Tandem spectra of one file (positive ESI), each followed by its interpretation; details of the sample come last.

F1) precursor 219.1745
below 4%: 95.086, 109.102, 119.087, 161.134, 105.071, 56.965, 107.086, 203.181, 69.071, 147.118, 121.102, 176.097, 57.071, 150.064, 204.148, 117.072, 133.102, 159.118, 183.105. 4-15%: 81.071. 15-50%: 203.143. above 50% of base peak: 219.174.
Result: Likely formula C15H22O ([M+H]+, ion C15H23O+). Confidence 0.82. RT = 298 s.
Annotated peaks: 219.174: C15H23O+ (precursor); 203.143: C14H19O+ (loss of CH4); 159.118: C12H15+ (loss of C3H8O); 133.102: C10H13+ (loss of C5H10O); 121.102: C9H13+ (loss of C6H10O); 119.087: C9H11+; 109.102: C8H13+; 107.086: C8H11+; 105.071: C8H9+; 95.086: C7H11+; 81.071: C6H9+; 69.071: C5H9+; 57.071: C4H9+

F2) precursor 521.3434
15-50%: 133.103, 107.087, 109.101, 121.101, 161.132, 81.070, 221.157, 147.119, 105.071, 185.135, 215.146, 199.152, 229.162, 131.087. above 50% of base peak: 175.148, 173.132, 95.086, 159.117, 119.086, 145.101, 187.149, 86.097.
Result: Low-mass fragments fit 173.132 C13H17+, 161.132 C12H17+, 159.117 C12H15+, 145.101 C11H13+, 121.101 C9H13+, 119.086 C9H11+, 109.101 C8H13+, 107.087 C8H11+, 105.071 C8H9+, 95.086 C7H11+, 86.097 C5H12N+, 81.070 C6H9+. Possible markers: 86.097 (leucine or isoleucine immonium). RT = 227 s

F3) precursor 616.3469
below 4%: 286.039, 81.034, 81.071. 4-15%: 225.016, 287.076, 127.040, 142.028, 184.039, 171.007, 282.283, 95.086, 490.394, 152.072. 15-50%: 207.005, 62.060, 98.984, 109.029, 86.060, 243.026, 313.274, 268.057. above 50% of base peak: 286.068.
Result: Likely formula C27H54NO12P ([M+H]+, ion C27H55NO12P+). Confidence 0.84. RT = 305 s.
Possible structures for C27H54NO12P [M+H]+ (probability): CCCCCCCCCCCCCCCC(=O)OCC(O)COC1OC(COP(=O)(O)OCCN)C(O)C(O)C1O (in silico), p=0.17; other, p=0.83
Annotated peaks: 313.274: C19H37O3+; 287.076: C12H15O8+; 286.068: C8H17NO8P+; 268.057: C8H15NO7P+; 243.026: C6H12O8P+; 225.016: C6H10O7P+; 207.005: C6H8O6P+; 184.039: C11H6NO2+; 152.072: C8H10NO2+; 109.029: C6H5O2+; 98.984: H4O4P+; 95.086: C7H11+; 86.060: C4H8NO+; 62.060: C2H8NO+

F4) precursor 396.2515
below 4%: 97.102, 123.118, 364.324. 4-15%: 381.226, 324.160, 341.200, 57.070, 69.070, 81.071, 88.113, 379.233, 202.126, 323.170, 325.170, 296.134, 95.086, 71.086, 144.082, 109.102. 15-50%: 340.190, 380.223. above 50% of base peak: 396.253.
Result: Tentative composition C25H34NO3+. Confidence 0.54. RT = 344 s.
Annotated peaks: 396.253: C25H34NO3+ (precursor); 380.223: C24H30NO3+ (loss of CH4); 340.190: C21H26NO3+ (loss of C4H8); 324.160: C20H22NO3+ (loss of C5H12); 123.118: C9H15+; 109.102: C8H13+; 97.102: C7H13+; 95.086: C7H11+; 88.113: C5H14N+; 81.071: C6H9+; 71.086: C5H11+; 69.070: C5H9+; 57.070: C4H9+

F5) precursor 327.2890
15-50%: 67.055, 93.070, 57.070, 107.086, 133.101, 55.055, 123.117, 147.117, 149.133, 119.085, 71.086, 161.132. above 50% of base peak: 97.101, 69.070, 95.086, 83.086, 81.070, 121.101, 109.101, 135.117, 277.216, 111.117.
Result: Likely formula C20H38O3 ([M+H]+, ion C20H39O3+). Confidence 0.82. RT = 333 s.
Annotated peaks: 161.132: C12H17+; 149.133: C11H17+; 147.117: C11H15+; 135.117: C10H15+; 133.101: C10H13+; 123.117: C9H15+; 121.101: C9H13+; 119.085: C9H11+; 111.117: C8H15+; 109.101: C8H13+; 107.086: C8H11+; 97.101: C7H13+; 95.086: C7H11+; 93.070: C7H9+; 83.086: C6H11+; 81.070: C6H9+; 71.086: C5H11+; 69.070: C5H9+; 67.055: C5H7+; 57.070: C4H9+; 55.055: C4H7+

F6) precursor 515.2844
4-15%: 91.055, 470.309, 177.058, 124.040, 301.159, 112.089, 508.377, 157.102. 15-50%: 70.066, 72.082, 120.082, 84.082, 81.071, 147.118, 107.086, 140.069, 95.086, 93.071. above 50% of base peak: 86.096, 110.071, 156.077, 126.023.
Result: Low-mass fragments fit 157.102 C12H13+, 147.118 C11H15+, 124.040 C6H6NO2+, 107.086 C8H11+, 95.086 C7H11+, 93.071 C7H9+, 91.055 C7H7+, 86.096 C5H12N+, 84.082 C5H10N+, 81.071 C6H9+, 72.082 C4H10N+, 70.066 C4H8N+. Possible markers: 86.096 (leucine or isoleucine immonium), 84.082 (lysine or pipecolate immonium), 70.066 (proline immonium). RT = 213 s

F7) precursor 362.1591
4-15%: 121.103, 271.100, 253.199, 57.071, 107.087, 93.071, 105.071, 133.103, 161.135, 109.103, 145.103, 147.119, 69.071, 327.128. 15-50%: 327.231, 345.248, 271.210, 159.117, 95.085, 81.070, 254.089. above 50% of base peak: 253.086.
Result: Likely formula C19H20O6 ([M+NH4]+, ion C19H24NO6+). This scan alone may not settle the call. Confidence 0.83. RT = 248 s.
Annotated peaks: 253.086: C16H13O3+; 159.117: C12H15+; 107.087: C8H11+; 105.071: C8H9+; 95.085: C7H11+; 93.071: C7H9+; 81.070: C6H9+; 69.071: C5H9+; 57.071: C4H9+

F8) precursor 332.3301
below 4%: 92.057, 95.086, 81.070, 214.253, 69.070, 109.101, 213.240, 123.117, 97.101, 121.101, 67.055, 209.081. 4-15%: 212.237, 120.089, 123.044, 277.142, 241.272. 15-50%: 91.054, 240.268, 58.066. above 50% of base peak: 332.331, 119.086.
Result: Tentative composition C23H42N+. Confidence 0.79. RT = 315 s.
Possible structures for C23H42N [M]+ (probability): dodecyl-[(4-ethylphenyl)methyl]-dimethylazanium, CCCCCCCCCCCC[N+](C)(C)Cc1ccc(CC)cc1, p=0.27; Benzyl-dimethyl-tetradecylammonium, CCCCCCCCCCCCCC[N+](C)(C)Cc1ccccc1, p=0.08; dodecyl-dimethyl-(1-phenylpropan-2-yl)azanium, CCCCCCCCCCCC[N+](C)(C)C(C)Cc1ccccc1, p=0.06; other, p=0.59
Annotated peaks: 332.331: C23H42N+ (precursor); 240.268: C16H34N+ (loss of C7H8); 212.237: C14H30N+; 119.086: C9H11+; 91.054: C7H7+; 58.066: C3H8N+

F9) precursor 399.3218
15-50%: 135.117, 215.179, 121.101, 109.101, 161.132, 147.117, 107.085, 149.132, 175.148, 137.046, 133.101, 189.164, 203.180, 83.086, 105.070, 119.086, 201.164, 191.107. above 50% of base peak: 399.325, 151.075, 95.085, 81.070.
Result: Tentative composition C27H43O2+. This scan alone may not settle the call. Confidence 0.70. RT = 323 s.
Annotated peaks: 399.325: C27H43O2+ (precursor); 215.179: C16H23+; 203.180: C15H23+; 201.164: C15H21+; 191.107: C12H15O2+; 189.164: C14H21+; 175.148: C13H19+; 161.132: C12H17+; 151.075: C9H11O2+; 149.132: C11H17+; 147.117: C11H15+; 135.117: C10H15+; 133.101: C10H13+; 121.101: C9H13+; 119.086: C9H11+; 109.101: C8H13+; 107.085: C8H11+; 105.070: C8H9+; 95.085: C7H11+; 83.086: C6H11+; 81.070: C6H9+

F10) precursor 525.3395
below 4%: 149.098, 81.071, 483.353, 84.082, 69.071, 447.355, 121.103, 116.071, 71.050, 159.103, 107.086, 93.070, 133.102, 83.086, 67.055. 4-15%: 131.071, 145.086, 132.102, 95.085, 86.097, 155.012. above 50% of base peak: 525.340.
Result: Candidate ion formulas, none certain: C24H49N2O10+ (score 0.08, explains 89%). Low-mass fragments fit 133.102 C10H13+, 121.103 C9H13+, 116.071 C5H10NO2+, 107.086 C8H11+, 95.085 C7H11+, 93.070 C7H9+, 86.097 C5H12N+, 84.082 C5H10N+, 83.086 C6H11+, 81.071 C6H9+, 69.071 C5H9+, 67.055 C5H7+. Possible markers: 86.097 (leucine or isoleucine immonium), 84.082 (lysine or pipecolate immonium). RT = 300 s

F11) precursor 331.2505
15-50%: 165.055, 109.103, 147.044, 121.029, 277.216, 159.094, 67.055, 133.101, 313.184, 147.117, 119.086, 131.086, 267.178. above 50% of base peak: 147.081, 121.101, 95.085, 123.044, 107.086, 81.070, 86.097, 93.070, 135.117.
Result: Low-mass fragments fit 131.086 C10H11+, 121.101 C9H13+, 119.086 C9H11+, 109.103 C8H13+, 107.086 C8H11+, 95.085 C7H11+, 93.070 C7H9+, 86.097 C5H12N+, 81.070 C6H9+, 67.055 C5H7+. Possible markers: 86.097 (leucine or isoleucine immonium). RT = 187 s

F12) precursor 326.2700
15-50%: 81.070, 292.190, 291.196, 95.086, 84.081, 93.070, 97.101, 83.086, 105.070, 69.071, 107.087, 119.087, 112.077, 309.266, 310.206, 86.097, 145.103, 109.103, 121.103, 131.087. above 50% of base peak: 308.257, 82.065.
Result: Tentatively the lipid SPB 19:3;O3 (C19H35NO3, [M+H]+). Confidence 0.72. RT = 202 s.
Annotated peaks: 308.257: C19H34NO2+ (loss of H2O); 112.077: C6H10NO+; 109.103: C8H13+; 107.087: C8H11+; 105.070: C8H9+; 97.101: C7H13+; 95.086: C7H11+; 93.070: C7H9+; 86.097: C5H12N+; 84.081: C5H10N+; 83.086: C6H11+; 82.065: C5H8N+; 81.070: C6H9+; 69.071: C5H9+

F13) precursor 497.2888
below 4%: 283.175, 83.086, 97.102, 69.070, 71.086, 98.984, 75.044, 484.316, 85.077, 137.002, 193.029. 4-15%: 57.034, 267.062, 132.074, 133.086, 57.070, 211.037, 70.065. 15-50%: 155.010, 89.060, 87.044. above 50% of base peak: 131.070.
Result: Tentative composition C23H46O9P+. RT = 345 s.
Annotated peaks: 267.062: C9H16O7P+; 211.037: C6H12O6P+; 155.010: C3H8O5P+; 133.086: C6H13O3+; 131.070: C6H11O3+; 89.060: C4H9O2+; 87.044: C4H7O2+; 57.070: C4H9+; 57.034: C3H5O+

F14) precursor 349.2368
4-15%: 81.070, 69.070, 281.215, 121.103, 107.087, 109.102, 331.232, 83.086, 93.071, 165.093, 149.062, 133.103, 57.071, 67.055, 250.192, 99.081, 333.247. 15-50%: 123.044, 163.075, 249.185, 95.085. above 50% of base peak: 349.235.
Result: Tentative composition C21H33O4+. The call may need more than this one scan. Confidence 0.51. RT = 311 s.
Annotated peaks: 349.235: C21H33O4+ (precursor); 249.185: C16H25O2+; 163.075: C10H11O2+; 123.044: C7H7O2+; 109.102: C8H13+; 107.087: C8H11+; 99.081: C6H11O+; 95.085: C7H11+; 93.071: C7H9+; 83.086: C6H11+; 81.070: C6H9+; 69.070: C5H9+; 67.055: C5H7+; 57.071: C4H9+

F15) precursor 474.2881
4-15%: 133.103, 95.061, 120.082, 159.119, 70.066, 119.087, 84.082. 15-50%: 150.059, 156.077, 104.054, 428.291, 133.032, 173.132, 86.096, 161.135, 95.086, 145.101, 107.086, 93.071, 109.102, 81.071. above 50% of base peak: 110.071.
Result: Low-mass fragments fit 173.132 C13H17+, 145.101 C11H13+, 120.082 C8H10N+, 109.102 C8H13+, 107.086 C8H11+, 95.086 C7H11+, 95.061 C5H7N2+, 93.071 C7H9+, 86.096 C5H12N+, 84.082 C5H10N+, 81.071 C6H9+, 70.066 C4H8N+. Possible markers: 86.096 (leucine or isoleucine immonium). RT = 209 s

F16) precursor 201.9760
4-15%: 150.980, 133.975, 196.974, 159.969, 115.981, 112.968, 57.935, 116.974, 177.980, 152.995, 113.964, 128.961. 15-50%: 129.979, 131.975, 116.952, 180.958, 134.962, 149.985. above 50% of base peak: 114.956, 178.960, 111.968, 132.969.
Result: Likely inorganic or metal-containing ion. Confidence 0.80. RT = 469 s

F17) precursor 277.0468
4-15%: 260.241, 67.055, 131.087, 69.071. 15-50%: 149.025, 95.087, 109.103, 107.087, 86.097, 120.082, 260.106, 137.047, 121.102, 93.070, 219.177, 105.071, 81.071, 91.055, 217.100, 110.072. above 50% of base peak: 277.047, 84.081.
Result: Candidate ion formulas, none certain: C13H13N2OS2+ (score 0.30, explains 73%). Low-mass fragments fit 121.102 C9H13+, 109.103 C8H13+, 107.087 C8H11+, 105.071 C8H9+, 95.087 C7H11+, 93.070 C7H9+, 91.055 C7H7+, 84.081 C5H10N+, 81.071 C6H9+, 69.071 C5H9+, 67.055 C5H7+. Possible markers: 91.055 (benzyl or tropylium), 84.081 (lysine or pipecolate immonium). RT = 195 s

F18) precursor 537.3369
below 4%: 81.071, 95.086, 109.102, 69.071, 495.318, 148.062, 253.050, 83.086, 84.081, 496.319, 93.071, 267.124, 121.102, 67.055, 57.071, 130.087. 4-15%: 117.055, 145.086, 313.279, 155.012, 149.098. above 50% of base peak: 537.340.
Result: Candidate ion formulas, none certain: C25H49N2O10+ (score 0.37, explains 91%); C29H49N2O5S+ (score 0.13, explains 94%). Low-mass fragments fit 130.087 C6H12NO2+, 121.102 C9H13+, 117.055 C5H9O3+, 109.102 C8H13+, 95.086 C7H11+, 93.071 C7H9+, 84.081 C5H10N+, 83.086 C6H11+, 81.071 C6H9+, 69.071 C5H9+, 67.055 C5H7+, 57.071 C4H9+. RT = 303 s

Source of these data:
Organism: Mus musculus
Instrument: Q-Exactive
Preparation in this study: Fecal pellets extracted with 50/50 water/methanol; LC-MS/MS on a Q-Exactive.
Treatment: room air control
Cage: 12
Genotype: LDLR knockout
Setting: On counter
Dose: 4 weeks
Time: collection 1
Latitude and longitude as deposited: 32.84 N, 117.26 W
Medium: high-fat diet
Extract: 50/50 water/methanol
Material: feces
Project: Mouse Fecal Metabolites
